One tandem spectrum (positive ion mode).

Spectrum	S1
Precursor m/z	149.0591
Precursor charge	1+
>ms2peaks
56.9432 185
59.9308 368
61.9287 175
65.0391 698 C5H5+ (C4H4O2 lost)
77.0397 443 C6H5+ (C3H4O2 lost)
91.0530 212 C7H7+ (C2H2O2 lost)
93.0340 999 C6H5O+ (C3H4O lost)
105.0334 292 C7H5O+ (C2H4O lost)
105.0688 164 C8H9+ (CO2 lost)
121.0281 312 C7H5O2+ (C2H4 lost)
Result: Likely formula C9H8O2 ([M+H]+, ion C9H9O2+). Estimated probability 0.86. Observed at 9.6 min.

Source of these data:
Sample origin: Homo sapiens
Mass spectrometer: 6545 Q-TOF LC/MS
Dose: 5 uL injection
Method: reversed-phase LC
Data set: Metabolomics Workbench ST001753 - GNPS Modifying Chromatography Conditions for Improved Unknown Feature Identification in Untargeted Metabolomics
